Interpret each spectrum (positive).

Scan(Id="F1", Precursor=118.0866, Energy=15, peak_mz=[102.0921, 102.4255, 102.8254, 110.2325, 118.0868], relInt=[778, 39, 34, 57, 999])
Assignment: Ion formula probably C5H12NO2+. A better scan would help confirm this. tR 7.9 min.

Scan(Id="F2", Precursor=208.1693, Energy=15, peak_mz=[105.1458, 122.0620, 124.1141, 149.1079, 151.1000, 152.1047, 163.1239, 164.0971, 165.1398, 176.1066, 177.1140, 178.1226, 179.1268, 192.1385, 193.1441, 193.1497, 194.1695, 208.1704], relInt=[100, 65, 82, 80, 61, 69, 100, 84, 102, 303, 112, 491, 84, 999, 290, 210, 141, 846], assignment=["", "", "", "", "", "", "", "", "", "", "", "C11H16NO+ (C2H6 lost)", "", "C12H18NO+ (CH4 lost)", "", "", "", "C13H22NO+ precursor"])
Assignment: Ion formula probably C13H22NO+. tR 7.5 min.

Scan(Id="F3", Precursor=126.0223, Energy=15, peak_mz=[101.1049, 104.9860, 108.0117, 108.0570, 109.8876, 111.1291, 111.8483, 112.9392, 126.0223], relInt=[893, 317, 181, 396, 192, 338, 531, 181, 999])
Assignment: Ion formula probably C2H8NO3S+. A better scan would help confirm this. Some main peaks are unassigned, so the spectrum may be mixed. tR 8.2 min.

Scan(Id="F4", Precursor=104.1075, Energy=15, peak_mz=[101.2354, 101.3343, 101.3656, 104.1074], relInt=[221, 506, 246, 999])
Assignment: Ion formula probably C5H14NO+. Possibly formed in the source. tR 7.5 min.

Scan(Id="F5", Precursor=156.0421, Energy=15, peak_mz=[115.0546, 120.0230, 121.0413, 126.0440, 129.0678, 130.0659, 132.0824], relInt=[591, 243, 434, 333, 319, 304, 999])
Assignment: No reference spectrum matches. No formula scored well. tR 7.1 min.

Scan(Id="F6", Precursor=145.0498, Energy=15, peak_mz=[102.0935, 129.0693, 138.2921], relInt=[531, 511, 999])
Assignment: Ion formula probably C6H9O4+. Possibly formed in the source. Some main peaks are unassigned, so the spectrum may be mixed. tR 8.3 min.

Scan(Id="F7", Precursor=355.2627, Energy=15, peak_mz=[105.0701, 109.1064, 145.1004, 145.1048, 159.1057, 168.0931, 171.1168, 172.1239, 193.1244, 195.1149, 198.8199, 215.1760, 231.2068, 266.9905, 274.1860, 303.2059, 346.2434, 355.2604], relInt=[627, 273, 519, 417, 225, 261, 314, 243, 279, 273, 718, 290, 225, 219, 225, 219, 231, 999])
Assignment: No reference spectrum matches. No formula scored well. By mass alone: 171.1168 C13H15+, 105.0701 C8H9+. tR 7.5 min.

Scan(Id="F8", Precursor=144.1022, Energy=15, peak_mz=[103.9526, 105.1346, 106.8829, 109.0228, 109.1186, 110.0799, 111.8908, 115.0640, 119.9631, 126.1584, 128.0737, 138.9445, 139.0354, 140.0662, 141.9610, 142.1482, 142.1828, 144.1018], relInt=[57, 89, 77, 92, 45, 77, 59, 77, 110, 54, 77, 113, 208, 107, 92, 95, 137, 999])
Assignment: Ion formula probably C7H14NO2+. A better scan would help confirm this. tR 7.3 min.

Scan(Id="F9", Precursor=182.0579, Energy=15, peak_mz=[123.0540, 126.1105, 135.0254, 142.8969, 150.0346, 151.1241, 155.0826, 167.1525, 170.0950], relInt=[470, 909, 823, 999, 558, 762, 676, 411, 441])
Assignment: Ion formula probably C7H13KNO2+. This ion alone may not settle the call. Some main peaks are unassigned, so the spectrum may be mixed. tR 7.1 min.

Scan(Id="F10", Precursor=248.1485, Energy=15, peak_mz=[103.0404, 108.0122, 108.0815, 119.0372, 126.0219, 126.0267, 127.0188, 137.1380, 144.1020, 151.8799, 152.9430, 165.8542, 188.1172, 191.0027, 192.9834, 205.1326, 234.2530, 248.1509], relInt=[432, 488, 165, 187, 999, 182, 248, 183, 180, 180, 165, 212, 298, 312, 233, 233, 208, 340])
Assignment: Ion formula probably C11H22NO5+. A better scan would help confirm this. Some main peaks are unassigned, so the spectrum may be mixed. tR 8.3 min.

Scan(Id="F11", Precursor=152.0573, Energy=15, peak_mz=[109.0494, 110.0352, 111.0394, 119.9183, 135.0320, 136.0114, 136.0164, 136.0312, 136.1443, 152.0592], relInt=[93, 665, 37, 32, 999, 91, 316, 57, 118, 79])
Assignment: Ion formula C5H6N5O+; adduct and structure open. A better scan would help confirm this. tR 7.3 min.

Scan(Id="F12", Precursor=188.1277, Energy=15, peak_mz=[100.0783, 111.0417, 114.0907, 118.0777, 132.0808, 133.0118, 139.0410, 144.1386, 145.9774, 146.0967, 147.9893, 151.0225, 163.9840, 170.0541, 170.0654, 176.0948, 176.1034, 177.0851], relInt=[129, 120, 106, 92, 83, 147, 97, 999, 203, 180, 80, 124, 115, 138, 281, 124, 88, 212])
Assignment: Ion formula probably C9H18NO3+. Some main peaks are unassigned, so the spectrum may be mixed. tR 8.3 min.

Scan(Id="F13", Precursor=229.1542, Energy=15, peak_mz=[100.0238, 106.0756, 114.0534, 114.0890, 114.0934, 115.0943, 116.0592, 116.0741, 137.0070, 142.0867, 147.9762, 148.9940, 160.8626, 169.9726, 189.0206, 210.0085, 212.7701, 229.1542], relInt=[28, 22, 41, 20, 93, 26, 19, 20, 24, 850, 20, 51, 53, 56, 24, 19, 35, 999], assignment=["", "", "", "", "", "", "", "", "", "C7H12NO2+ (C4H9NO lost)", "", "", "", "", "", "", "", "C11H21N2O3+ precursor"])
Assignment: Ion formula probably C11H21N2O3+. tR 7.9 min.

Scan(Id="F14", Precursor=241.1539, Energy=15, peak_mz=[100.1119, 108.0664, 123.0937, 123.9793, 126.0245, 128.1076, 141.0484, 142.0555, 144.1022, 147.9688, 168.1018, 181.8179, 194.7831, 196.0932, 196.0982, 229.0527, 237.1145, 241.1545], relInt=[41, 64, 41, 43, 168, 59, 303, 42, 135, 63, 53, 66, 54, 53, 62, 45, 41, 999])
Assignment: Ion formula probably C12H21N2O3+. The call may need more than this one scan. tR 7.8 min.

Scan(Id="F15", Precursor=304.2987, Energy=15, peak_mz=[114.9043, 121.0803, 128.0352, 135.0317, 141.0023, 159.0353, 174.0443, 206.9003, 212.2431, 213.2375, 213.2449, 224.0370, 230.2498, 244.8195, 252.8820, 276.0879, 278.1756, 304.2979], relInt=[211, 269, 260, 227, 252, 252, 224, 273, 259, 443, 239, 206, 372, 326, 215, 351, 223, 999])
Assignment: Ion formula probably C21H38N+. A better scan would help confirm this. Some main peaks are unassigned, so the spectrum may be mixed. tR 7.3 min.

Scan(Id="F16", Precursor=251.0357, Energy=15, peak_mz=[105.0694, 108.0118, 109.9480, 120.9807, 125.9631, 126.0223, 127.0260, 136.0860, 150.0920, 162.1153, 162.9368, 163.1239, 188.1383, 191.0030, 192.9751, 212.0974, 212.1628, 235.1123], relInt=[46, 329, 41, 33, 36, 999, 67, 44, 64, 88, 34, 36, 51, 106, 54, 41, 62, 38], assignment=["", "C2H6NO2S+", "", "", "", "C2H8NO3S+", "", "", "", "", "", "", "", "", "", "", "", ""])
Assignment: Ion formula probably C4H15N2O6S2+. This ion alone may not settle the call. tR 8.2 min.

Scan(Id="F17", Precursor=204.1229, Energy=15, peak_mz=[100.0074, 112.0330, 121.1029, 128.0703, 129.0780, 144.1020, 145.0473, 145.1021, 152.8177, 163.9682, 178.1217, 181.0137, 191.2458, 192.1319, 192.1410, 193.0378, 193.1460, 204.1236], relInt=[81, 96, 74, 92, 157, 999, 93, 66, 70, 314, 115, 70, 130, 89, 214, 85, 221, 333], assignment=["", "", "", "C6H10NO2+ (C3H8O2 lost)", "", "C7H14NO2+ (C2H4O2 lost)", "", "", "", "", "", "", "", "", "", "", "", "C9H18NO4+ precursor"])
Assignment: Ion formula probably C9H18NO4+. Likely class: Carboxylic acids and derivatives. tR 8.0 min.

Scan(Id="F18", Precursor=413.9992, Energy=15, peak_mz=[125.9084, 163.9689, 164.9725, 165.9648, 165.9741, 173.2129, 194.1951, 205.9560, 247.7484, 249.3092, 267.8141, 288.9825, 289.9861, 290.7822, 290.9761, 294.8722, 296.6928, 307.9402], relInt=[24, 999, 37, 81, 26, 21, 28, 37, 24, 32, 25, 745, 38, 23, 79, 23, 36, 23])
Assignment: Reads as inorganic or metal-containing ion. tR 8.1 min.

Scan(Id="F19", Precursor=138.0553, Energy=15, peak_mz=[109.8542, 120.0440, 120.8736, 121.0512, 129.9807, 134.8985, 136.0709, 138.0554], relInt=[131, 489, 50, 158, 248, 44, 47, 999], assignment=["", "C7H6NO+ (H2O lost)", "", "C7H7NO+•", "", "", "", "C7H8NO2+ precursor"])
Assignment: Ion formula probably C7H8NO2+. tR 8.1 min.

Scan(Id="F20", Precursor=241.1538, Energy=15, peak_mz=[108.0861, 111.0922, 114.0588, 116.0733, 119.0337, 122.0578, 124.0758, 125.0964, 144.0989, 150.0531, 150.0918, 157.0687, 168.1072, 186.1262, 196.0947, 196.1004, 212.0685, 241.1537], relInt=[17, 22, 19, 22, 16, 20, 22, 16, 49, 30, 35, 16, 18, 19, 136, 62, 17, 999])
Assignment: Ion formula probably C12H21N2O3+. The call may need more than this one scan. tR 8.4 min.

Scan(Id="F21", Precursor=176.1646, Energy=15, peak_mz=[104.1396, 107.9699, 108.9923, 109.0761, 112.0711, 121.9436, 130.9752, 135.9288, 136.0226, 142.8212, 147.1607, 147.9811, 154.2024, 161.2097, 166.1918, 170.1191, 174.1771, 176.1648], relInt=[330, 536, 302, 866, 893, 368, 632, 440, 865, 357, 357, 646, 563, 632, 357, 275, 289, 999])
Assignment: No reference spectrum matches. No formula scored well. By mass alone: 147.1607 C6H19N4+. tR 7.6 min.

Scan(Id="F22", Precursor=140.0686, Energy=15, peak_mz=[126.0516, 128.0730], relInt=[999, 772], assignment=["C4H9NNaO2+ (CH2 lost)", ""])
Assignment: Ion formula probably C5H11NNaO2+. This ion alone may not settle the call. tR 7.4 min.

Scan(Id="F23", Precursor=311.1591, Energy=15, peak_mz=[105.0047, 105.0712, 110.0963, 110.1014, 125.0477, 126.0927, 129.0923, 130.0835, 130.0873, 140.0709, 141.0732, 148.9930, 159.0771, 210.1302, 224.1302, 269.1436, 296.3300, 311.1585], relInt=[387, 49, 150, 61, 545, 91, 77, 92, 71, 999, 113, 47, 49, 43, 66, 179, 45, 977], assignment=["", "C8H9+", "C7H12N+", "", "C6H7NO2+•", "C7H12NO+", "C7H13O2+", "", "C6H12NO2+", "C7H10NO2+", "", "", "C6H11N2O3+", "", "C12H18NO3+ (C3H5NO2 lost)", "", "", "C15H23N2O5+ precursor"])
Assignment: C15H23N2O5+; most likely C15H22N2O5 as [M+H]+. No structure assigned. A better scan would help confirm this. tR 8.4 min.

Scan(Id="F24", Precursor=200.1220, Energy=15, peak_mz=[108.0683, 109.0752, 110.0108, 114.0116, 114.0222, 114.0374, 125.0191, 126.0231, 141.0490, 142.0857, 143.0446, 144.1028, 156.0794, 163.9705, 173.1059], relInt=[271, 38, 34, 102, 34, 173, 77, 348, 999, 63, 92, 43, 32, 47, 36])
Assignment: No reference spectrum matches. No formula scored well. Precursor loses C3H9N to 141.0490. tR 7.7 min.

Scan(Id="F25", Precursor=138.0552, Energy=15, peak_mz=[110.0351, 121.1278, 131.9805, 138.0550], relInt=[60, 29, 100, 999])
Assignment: Ion formula probably C7H8NO2+. A better scan would help confirm this. tR 7.6 min.

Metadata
MS platform: Waters SYNAPT G2-S
